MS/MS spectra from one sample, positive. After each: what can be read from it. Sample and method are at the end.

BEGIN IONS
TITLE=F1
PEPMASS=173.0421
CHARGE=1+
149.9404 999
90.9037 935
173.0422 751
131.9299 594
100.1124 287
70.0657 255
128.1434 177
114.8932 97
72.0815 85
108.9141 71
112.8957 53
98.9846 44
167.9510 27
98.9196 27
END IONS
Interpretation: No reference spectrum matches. No confident formula. Retention time: 0.3 min.

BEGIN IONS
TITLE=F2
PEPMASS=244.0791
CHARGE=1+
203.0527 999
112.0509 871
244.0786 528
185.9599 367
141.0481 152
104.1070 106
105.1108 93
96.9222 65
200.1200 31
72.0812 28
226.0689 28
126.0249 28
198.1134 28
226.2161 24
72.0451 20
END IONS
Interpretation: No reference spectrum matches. No confident formula. By mass alone: 112.0509 C4H6N3O+, 104.1070 C5H14NO+. Retention time: 0.3 min.

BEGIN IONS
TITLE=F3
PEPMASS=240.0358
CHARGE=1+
60.0815 999 C3H10N+
132.0115 542 C4H6NO2S+
61.0114 433 C2H5S+
122.0272 400 C3H8NO2S+
119.0164 256 C4H7O2S+
162.0220 204 C5H8NO3S+
86.0064 140 C3H4NS+
71.0134 138 C3H3O2+
192.0324 125 C6H10NO4S+
195.1232 118
77.0063 99 C2H5OS+
88.0399 90 C3H6NO2+
74.9906 89 C2H3OS+
76.0221 87 C2H6NS+
89.0600 86 C4H9O2+
88.0222 84 C3H6NS+
170.9763 80
58.9958 76 C2H3S+
86.0969 73 C5H12N+
134.0271 70 C4H8NO2S+
105.0008 66 C3H5O2S+
73.0290 48 C3H5O2+
END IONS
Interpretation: Likely formula C7H13NO4S2 ([M+H]+, ion C7H14NO4S2+). This scan alone may not settle the call. Retention time: 0.6 min.
Possible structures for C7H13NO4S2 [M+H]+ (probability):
- CSC(CC(=O)O)SCC(N)C(=O)O (in silico), p=0.19
- not listed, p=0.81

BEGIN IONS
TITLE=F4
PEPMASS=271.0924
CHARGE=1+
139.0502 999 C6H7N2O2+
140.0343 513 C6H6NO3+
80.9483 132
70.0962 123
170.9144 86
206.8907 82
188.9242 78
81.0706 71 C6H9+
84.9603 69
95.0862 42 C7H11+
82.9454 41
69.0343 41 C4H5O+
85.0289 40 C4H5O2+
193.9298 38
73.0290 36
122.0235 35
57.0343 35
271.0936 32 C11H15N2O6+ precursor
133.0495 32
57.0706 31
115.0394 29
69.0705 26
END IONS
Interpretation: Likely formula C11H14N2O6 ([M+H]+, ion C11H15N2O6+). Retention time: 0.6 min.
Possible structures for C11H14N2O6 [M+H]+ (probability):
- 1 Beta-ribofuranosylpyridin-4-one 3-carboxamide, NC(=O)c1cn(C2OC(CO)C(O)C2O)ccc1=O, p=0.13
- NC(=O)c1cccn(C2OC(CO)C(O)C2O)c1=O, p=0.06
- not listed, p=0.81

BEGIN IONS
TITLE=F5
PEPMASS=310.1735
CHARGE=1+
310.1734 999 C13H25N3NaO4+ precursor
211.1057 224 C8H16N2NaO3+
286.9329 161
140.0680 38
268.9207 26
263.9054 21
130.0650 19 C9H8N+
282.7283 17
81.0565 16
END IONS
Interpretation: Tentatively Ala-Val-Val, CC(N)C(=O)NC(C(=O)NC(C(=O)O)C(C)C)C(C)C or a related isomer (C13H25N3O4, [M+Na]+). This ion alone may not settle the call. Retention time: 1.3 min.

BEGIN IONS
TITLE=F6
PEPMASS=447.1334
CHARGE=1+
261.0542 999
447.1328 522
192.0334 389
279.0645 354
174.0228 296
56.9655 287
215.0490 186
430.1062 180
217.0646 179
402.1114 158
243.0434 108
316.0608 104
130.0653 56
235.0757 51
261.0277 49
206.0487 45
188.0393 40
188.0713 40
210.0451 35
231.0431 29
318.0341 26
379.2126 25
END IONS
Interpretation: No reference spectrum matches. Ranked ion formulas (unconfirmed): C20H23N4O6S+, score 0.76. If C20H23N4O6S+: fragment formulas: 430.1062 C20H20N3O6S+, 402.1114 C19H20N3O5S+, 279.0645 C9H15N2O6S+, 206.0487 C7H12NO4S+, 192.0334 C6H10NO4S+, 188.0713 C11H10NO2+, 174.0228 C6H8NO3S+, 130.0653 C9H8N+. Retention time: 1.3 min.

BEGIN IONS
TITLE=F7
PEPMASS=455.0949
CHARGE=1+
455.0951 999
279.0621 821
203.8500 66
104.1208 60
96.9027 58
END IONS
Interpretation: Composition C21H20NaO10+; not identified further. This ion alone may not settle the call. Retention time: 3.5 min.

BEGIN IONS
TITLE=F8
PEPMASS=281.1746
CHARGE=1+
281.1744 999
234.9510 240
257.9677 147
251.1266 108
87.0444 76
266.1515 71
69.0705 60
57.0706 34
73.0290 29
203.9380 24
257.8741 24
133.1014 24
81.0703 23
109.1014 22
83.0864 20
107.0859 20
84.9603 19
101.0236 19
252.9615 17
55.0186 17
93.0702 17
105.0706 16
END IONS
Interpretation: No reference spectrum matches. No confident formula. By mass alone: 133.1014 C10H13+, 109.1014 C8H13+, 107.0859 C8H11+, 105.0706 C8H9+, 101.0236 C4H5O3+, 93.0702 C7H9+, 87.0444 C4H7O2+, 83.0864 C6H11+, 81.0703 C6H9+, 73.0290 C3H5O2+, 69.0705 C5H9+, 57.0706 C4H9+, 55.0186 C3H3O+. Retention time: 3.7 min.

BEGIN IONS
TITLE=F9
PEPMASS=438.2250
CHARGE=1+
104.1074 999 C5H14NO+
184.0735 794 C5H15NO4P+
86.0969 488 C5H12N+
438.2245 411 C19H37NO8P+ precursor
124.9998 181 C2H6O4P+
60.0815 180 C3H10N+
89.0602 48 C4H9O2+
420.2153 37
307.9297 29
315.3770 28
98.9844 28
239.1467 24
172.9151 21
100.9250 20
106.0327 20
END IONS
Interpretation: Likely formula C19H36NO8P ([M+H]+, ion C19H37NO8P+). Likely class: Glycerophospholipids. Retention time: 3.9 min.

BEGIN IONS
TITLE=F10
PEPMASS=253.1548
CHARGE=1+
148.1120 999 C10H14N+
253.1558 816 C13H21N2O3+ precursor
84.0811 317 C5H10N+
230.0789 291
211.1447 203 C11H19N2O2+
81.0704 78 C6H9+
67.0549 75 C5H7+
82.0656 74 C5H8N+
229.9203 57
95.0858 55 C7H11+
248.0875 54
103.0760 53 C5H11O2+
93.0707 52 C7H9+
59.0500 48 C3H7O+
69.0704 47 C5H9+
212.0662 39
137.0601 39
178.8181 38
217.1944 37
250.9221 36
91.0546 35
133.0867 35
END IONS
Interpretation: Ion formula probably C13H21N2O3+. Retention time: 4.1 min.

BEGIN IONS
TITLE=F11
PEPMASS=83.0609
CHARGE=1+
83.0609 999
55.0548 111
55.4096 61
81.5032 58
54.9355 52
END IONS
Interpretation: Ion formula probably C4H7N2+. May be an in-source fragment. Retention time: 4.6 min.

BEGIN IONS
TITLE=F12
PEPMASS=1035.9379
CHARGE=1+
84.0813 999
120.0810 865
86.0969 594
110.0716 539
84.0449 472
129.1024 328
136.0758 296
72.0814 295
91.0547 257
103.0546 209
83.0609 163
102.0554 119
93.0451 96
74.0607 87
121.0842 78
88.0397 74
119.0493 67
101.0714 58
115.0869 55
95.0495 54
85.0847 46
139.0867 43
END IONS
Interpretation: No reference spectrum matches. No confident formula. By mass alone: 120.0810 C8H10N+, 115.0869 C5H11N2O+, 110.0716 C5H8N3+, 103.0546 C8H7+, 102.0554 C4H8NO2+, 101.0714 C4H9N2O+, 95.0495 C6H7O+, 93.0451 C5H5N2+, 91.0547 C7H7+, 88.0397 C3H6NO2+, 86.0969 C5H12N+, 84.0813 C5H10N+, 84.0449 C4H6NO+, 83.0609 C4H7N2+, 74.0607 C3H8NO+, 72.0814 C4H10N+. Retention time: 4.7 min.

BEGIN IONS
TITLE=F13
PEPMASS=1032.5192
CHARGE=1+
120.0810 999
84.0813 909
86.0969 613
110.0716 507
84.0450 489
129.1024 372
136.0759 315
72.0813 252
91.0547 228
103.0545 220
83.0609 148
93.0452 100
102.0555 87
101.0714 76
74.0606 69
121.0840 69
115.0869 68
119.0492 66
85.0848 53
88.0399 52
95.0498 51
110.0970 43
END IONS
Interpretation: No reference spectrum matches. No confident formula. By mass alone: 120.0810 C8H10N+, 115.0869 C5H11N2O+, 110.0716 C5H8N3+, 103.0545 C8H7+, 102.0555 C4H8NO2+, 101.0714 C4H9N2O+, 95.0498 C6H7O+, 93.0452 C5H5N2+, 91.0547 C7H7+, 88.0399 C3H6NO2+, 86.0969 C5H12N+, 84.0813 C5H10N+, 84.0450 C4H6NO+, 83.0609 C4H7N2+, 74.0606 C3H8NO+, 72.0813 C4H10N+. Retention time: 4.7 min.

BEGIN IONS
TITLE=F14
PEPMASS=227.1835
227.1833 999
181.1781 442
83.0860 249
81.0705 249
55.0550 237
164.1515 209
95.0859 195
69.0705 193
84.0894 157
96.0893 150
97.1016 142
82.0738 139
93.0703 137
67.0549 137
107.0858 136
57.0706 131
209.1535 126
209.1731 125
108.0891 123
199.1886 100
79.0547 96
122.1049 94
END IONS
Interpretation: Composition C13H24NO2+; not identified further. What was isolated is the M+1 isotope of that ion. Retention time: 4.9 min.

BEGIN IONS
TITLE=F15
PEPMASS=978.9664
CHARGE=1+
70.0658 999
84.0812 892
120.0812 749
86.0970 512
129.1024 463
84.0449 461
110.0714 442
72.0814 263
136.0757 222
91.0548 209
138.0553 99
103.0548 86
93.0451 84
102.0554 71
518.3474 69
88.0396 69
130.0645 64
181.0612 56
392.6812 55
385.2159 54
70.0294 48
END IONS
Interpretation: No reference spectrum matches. No confident formula. By mass alone: 120.0812 C8H10N+, 110.0714 C5H8N3+, 103.0548 C8H7+, 102.0554 C4H8NO2+, 93.0451 C5H5N2+, 91.0548 C7H7+, 88.0396 C3H6NO2+, 86.0970 C5H12N+, 84.0812 C5H10N+, 84.0449 C4H6NO+, 72.0814 C4H10N+, 70.0658 C4H8N+. Retention time: 5.0 min.

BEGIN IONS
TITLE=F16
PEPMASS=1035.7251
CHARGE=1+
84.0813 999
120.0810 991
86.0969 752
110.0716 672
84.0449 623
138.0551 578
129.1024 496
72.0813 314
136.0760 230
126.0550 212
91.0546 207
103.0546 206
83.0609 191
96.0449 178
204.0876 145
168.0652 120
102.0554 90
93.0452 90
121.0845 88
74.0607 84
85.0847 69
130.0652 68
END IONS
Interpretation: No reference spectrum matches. No confident formula. By mass alone: 130.0652 C9H8N+, 120.0810 C8H10N+, 110.0716 C5H8N3+, 103.0546 C8H7+, 102.0554 C4H8NO2+, 96.0449 C5H6NO+, 93.0452 C5H5N2+, 91.0546 C7H7+, 86.0969 C5H12N+, 84.0813 C5H10N+, 84.0449 C4H6NO+, 83.0609 C4H7N2+, 74.0607 C3H8NO+, 72.0813 C4H10N+. Retention time: 5.2 min.

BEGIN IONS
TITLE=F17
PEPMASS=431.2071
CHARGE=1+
133.0651 999 C9H9O+
119.0859 140 C9H11+
105.0701 122 C8H9+
135.0805 52 C9H11O+
71.0594 51
54.9708 31
END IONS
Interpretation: Likely formula C24H30O7 ([M+H]+, ion C24H31O7+). Retention time: 5.7 min.

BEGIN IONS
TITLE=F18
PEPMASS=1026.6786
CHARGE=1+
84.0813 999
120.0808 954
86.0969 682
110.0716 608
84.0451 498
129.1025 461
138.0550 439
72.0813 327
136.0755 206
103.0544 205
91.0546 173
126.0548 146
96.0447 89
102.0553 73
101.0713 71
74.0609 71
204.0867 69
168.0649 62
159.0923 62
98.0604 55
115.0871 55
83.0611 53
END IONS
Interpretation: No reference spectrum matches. No confident formula. By mass alone: 159.0923 C10H11N2+, 120.0808 C8H10N+, 115.0871 C5H11N2O+, 110.0716 C5H8N3+, 103.0544 C8H7+, 102.0553 C4H8NO2+, 101.0713 C4H9N2O+, 98.0604 C5H8NO+, 96.0447 C5H6NO+, 91.0546 C7H7+, 86.0969 C5H12N+, 84.0813 C5H10N+, 84.0451 C4H6NO+, 83.0611 C4H7N2+, 74.0609 C3H8NO+, 72.0813 C4H10N+. Retention time: 5.9 min.

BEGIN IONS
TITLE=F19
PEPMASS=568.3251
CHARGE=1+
184.0734 999 C5H15NO4P+
104.1074 414 C5H14NO+
86.0969 317 C5H12N+
124.9998 193 C2H6O4P+
423.2380 94 C23H35O7+
58.0659 85 C3H8N+
60.0815 76 C3H10N+
59.0737 71
312.1196 58
256.0955 26
299.1134 25
END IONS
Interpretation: Tentatively the lipid PC 18:1;O2 (C26H50NO10P, [M+H]+). Retention time: 6.0 min.

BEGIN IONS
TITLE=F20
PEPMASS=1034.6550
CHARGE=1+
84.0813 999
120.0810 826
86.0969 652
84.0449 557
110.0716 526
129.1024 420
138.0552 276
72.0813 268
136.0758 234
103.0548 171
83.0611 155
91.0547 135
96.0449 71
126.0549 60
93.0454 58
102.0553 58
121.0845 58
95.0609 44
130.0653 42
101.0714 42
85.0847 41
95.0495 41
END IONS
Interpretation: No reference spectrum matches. No confident formula. By mass alone: 120.0810 C8H10N+, 110.0716 C5H8N3+, 103.0548 C8H7+, 102.0553 C4H8NO2+, 96.0449 C5H6NO+, 93.0454 C5H5N2+, 91.0547 C7H7+, 86.0969 C5H12N+, 84.0813 C5H10N+, 84.0449 C4H6NO+, 83.0611 C4H7N2+, 72.0813 C4H10N+. Retention time: 6.0 min.

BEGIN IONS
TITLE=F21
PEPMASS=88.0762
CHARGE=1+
88.0762 999 C4H10NO+ precursor
70.0658 569 C4H8N+
71.0134 87
71.0498 75 C4H7O+
60.0451 71 C2H6NO+
53.0393 21
END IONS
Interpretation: Likely formula C4H9NO ([M+H]+, ion C4H10NO+). Retention time: 6.4 min.
Possible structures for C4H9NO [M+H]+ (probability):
- N-ethylacetamide, CCNC(C)=O, p=0.43
- 3-methylazetidin-2-ol, CC1CNC1O, p=0.06
- 1-methylazetidin-2-ol, CN1CCC1O, p=0.06
- 2-methylazetidin-2-ol, CC1(O)CCN1, p=0.04
- not listed, p=0.41

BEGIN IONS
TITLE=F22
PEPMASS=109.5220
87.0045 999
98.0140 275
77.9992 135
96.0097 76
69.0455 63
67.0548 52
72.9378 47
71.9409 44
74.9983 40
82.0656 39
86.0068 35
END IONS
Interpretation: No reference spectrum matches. No confident formula. Retention time: 7.9 min.

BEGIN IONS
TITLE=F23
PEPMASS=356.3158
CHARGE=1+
72.0814 999 C4H10N+
118.0864 528 C5H12NO2+
184.0735 273
55.0549 116 C4H7+
86.0970 113 C5H12N+
262.2516 103
124.9996 102
309.8987 62
57.0707 56 C4H9+
264.2675 53
219.8681 42
95.0859 41 C7H11+
218.8674 31
69.0707 30
147.9560 28
83.0856 25
231.9909 25
END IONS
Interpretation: Likely formula C21H41NO3 ([M+H]+, ion C21H42NO3+). Retention time: 8.2 min.
Possible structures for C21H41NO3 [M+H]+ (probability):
- N-Palmitoyl valine, CCCCCCCCCCCCCCCC(=O)NC(C(=O)O)C(C)C, p=0.30
- 2-(hexadecanoylamino)pentanoic acid, CCCCCCCCCCCCCCCC(=O)NC(CCC)C(=O)O, p=0.04
- not listed, p=0.66

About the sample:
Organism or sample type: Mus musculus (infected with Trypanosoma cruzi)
Mass spectrometer: Q Exactive
Run details: extract: methanol (100%); latitude and longitude as deposited: 35.19 N, 97.44 W; health: acute Chagas disease; method: polar C18, positive mode, Q Exactive; treatment: benznidazole; material: blood plasma
Data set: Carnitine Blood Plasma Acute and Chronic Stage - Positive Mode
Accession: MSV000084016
